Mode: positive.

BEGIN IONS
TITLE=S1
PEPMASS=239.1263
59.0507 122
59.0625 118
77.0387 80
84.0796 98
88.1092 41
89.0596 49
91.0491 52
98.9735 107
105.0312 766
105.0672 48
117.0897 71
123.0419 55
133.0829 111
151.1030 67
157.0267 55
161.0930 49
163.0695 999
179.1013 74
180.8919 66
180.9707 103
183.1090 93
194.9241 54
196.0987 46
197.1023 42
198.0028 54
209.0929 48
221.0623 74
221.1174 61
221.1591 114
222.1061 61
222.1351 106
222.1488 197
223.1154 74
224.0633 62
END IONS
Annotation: Mass differences fit C6H12O6 to 59.0625. Fragments with one fitting formula: 77.0387 C6H5+. No formula scored well. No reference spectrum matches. tR 8 s.

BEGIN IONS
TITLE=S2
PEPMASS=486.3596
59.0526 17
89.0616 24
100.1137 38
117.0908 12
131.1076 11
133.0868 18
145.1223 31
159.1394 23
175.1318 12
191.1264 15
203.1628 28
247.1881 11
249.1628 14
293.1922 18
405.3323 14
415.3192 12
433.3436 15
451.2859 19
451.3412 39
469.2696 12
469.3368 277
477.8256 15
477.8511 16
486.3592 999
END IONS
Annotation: Fragments with one fitting formula: 133.0868 C6H13O3+. Tentative formulas, best first: C27H52NO4S+ 0.24. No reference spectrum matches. tR 31 s.

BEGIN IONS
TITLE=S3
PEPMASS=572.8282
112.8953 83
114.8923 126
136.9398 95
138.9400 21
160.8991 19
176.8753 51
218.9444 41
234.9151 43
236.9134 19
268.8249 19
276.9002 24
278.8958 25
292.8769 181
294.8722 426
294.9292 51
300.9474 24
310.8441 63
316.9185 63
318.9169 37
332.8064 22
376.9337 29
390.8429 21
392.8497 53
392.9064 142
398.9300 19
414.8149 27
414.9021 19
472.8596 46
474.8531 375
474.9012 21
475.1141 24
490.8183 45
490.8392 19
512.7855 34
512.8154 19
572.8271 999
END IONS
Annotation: Reads as inorganic or metal-containing ion. Estimated probability 0.80. tR 27 s.

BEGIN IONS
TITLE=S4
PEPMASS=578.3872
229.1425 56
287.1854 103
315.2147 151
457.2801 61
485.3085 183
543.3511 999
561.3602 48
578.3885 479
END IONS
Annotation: Mass differences fit H2O + NH3 to 543.3511. No formula scored well. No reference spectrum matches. tR 40 s.

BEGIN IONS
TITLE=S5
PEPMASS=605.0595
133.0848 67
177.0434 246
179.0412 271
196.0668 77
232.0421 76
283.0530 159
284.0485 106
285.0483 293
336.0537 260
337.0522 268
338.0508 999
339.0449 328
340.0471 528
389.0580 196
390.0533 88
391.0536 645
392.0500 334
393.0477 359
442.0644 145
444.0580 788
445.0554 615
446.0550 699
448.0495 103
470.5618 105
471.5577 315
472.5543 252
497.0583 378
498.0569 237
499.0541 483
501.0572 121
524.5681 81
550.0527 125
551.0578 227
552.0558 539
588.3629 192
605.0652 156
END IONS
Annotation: Reads as inorganic or metal-containing ion. This scan alone may not settle the call. Estimated probability 0.71. tR 21 s.

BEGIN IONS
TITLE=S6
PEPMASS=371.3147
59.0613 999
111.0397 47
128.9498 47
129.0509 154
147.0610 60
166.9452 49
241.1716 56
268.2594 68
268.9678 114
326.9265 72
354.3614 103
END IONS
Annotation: Tentative composition C22H43O4+. This spectrum alone may not be enough to confirm it. tR 12 s.

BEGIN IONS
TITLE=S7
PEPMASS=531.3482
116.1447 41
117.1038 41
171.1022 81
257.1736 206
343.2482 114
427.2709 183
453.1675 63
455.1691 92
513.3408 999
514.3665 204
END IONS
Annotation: Mass differences fit H2O to 513.3408. Fragments with one fitting formula: 171.1022 C9H15O3+. No formula scored well. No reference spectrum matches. tR 35 s.

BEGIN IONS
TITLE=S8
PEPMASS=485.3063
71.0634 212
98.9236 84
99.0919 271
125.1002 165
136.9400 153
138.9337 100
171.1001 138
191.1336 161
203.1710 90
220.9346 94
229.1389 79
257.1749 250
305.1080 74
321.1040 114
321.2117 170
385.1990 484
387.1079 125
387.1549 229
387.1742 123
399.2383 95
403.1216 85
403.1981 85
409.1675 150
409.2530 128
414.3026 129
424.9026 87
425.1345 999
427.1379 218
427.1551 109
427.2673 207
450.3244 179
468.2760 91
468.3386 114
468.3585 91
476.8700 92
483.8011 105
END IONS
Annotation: Fragments with one fitting formula: 99.0919 C5H11N2+. No formula scored well. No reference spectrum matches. tR 31 s.

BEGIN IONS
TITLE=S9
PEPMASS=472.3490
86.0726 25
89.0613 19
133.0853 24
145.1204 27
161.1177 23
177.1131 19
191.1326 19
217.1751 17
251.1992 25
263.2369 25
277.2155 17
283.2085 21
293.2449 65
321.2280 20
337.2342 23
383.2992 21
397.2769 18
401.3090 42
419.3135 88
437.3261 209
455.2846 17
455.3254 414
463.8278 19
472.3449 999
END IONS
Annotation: Mass differences fit NH3 to 455.3254. Fragments with one fitting formula: 161.1177 C8H17O3+. No formula scored well. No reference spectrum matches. tR 31 s.

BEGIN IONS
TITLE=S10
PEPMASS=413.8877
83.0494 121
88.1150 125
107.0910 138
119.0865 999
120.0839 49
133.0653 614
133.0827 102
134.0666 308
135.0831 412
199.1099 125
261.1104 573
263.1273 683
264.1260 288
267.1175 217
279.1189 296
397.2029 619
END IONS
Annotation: Fragments with one fitting formula: 119.0865 C9H11+, 83.0494 C5H7O+. No formula scored well. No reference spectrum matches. tR 44 s.

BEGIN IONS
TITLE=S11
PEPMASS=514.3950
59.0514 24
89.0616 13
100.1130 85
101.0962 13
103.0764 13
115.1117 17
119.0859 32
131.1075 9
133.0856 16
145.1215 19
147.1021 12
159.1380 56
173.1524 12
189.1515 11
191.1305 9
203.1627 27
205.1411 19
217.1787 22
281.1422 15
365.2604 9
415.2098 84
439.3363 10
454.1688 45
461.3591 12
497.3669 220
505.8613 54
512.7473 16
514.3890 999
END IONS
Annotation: Fragments with one fitting formula: 147.1021 C7H15O3+, 119.0859 C9H11+, 100.1130 C6H14N+. No formula scored well. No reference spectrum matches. tR 44 s.

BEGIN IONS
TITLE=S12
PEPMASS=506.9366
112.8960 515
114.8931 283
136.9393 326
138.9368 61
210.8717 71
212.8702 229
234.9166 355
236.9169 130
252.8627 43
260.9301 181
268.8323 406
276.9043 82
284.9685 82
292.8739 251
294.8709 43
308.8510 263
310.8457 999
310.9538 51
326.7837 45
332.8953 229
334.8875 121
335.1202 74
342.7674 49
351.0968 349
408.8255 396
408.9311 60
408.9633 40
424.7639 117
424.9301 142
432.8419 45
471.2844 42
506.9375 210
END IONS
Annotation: Reads as inorganic or metal-containing ion. Estimated probability 0.80. tR 24 s.

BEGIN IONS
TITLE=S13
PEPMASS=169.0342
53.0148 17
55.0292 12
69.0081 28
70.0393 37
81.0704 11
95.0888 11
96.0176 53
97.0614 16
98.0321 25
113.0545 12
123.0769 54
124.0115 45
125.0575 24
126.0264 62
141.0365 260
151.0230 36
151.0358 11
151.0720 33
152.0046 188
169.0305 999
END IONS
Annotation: Mass differences fit H2O to 151.0230. Fragments with one fitting formula: 70.0393 C2H4N3+, 69.0081 C2HN2O+. No formula scored well. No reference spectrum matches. tR 20 s.

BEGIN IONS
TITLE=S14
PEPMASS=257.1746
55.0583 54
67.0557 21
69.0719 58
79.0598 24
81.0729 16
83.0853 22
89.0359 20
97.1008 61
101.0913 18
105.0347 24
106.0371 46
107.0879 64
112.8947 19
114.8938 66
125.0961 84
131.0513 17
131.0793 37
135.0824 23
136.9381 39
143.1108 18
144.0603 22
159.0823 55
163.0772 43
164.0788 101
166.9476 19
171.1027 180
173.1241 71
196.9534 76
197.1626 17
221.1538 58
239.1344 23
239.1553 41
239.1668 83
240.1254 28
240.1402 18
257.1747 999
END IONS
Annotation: Tentative composition C14H25O4+. This spectrum alone may not be enough to confirm it. tR 28 s.

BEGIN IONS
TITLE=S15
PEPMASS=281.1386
69.0344 122 C4H5O+
83.0493 44 C5H7O+ (C10H14O4 lost)
85.0288 59 C4H5O2+ (C11H16O3 lost)
91.0556 81
105.0725 40
107.0852 262 C8H11+ (C7H10O5 lost)
111.0449 47 C6H7O2+ (C9H14O3 lost)
119.0870 80
129.0554 83 C6H9O3+ (C9H12O2 lost)
133.0654 196 C9H9O+ (C6H12O4 lost)
135.0807 949 C9H11O+ (C6H10O4 lost)
147.0656 118 C6H11O4+ (C9H10O lost)
149.0233 219 C8H5O3+ (C7H16O2 lost)
150.0281 269
151.0289 333
207.0934 98
263.1292 40 C15H19O4+ (H2O lost)
281.1378 999 precursor
END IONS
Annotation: C15H21O5+; most likely C15H20O5 as [M+H]+. No structure assigned. Estimated probability 0.75. tR 38 s.

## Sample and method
Sample origin: Homo sapiens
Sample: clinical group: diabetic; material: plasma; neuropathy: absent; method: reversed-phase LC-MS positive mode QTOF
Dataset: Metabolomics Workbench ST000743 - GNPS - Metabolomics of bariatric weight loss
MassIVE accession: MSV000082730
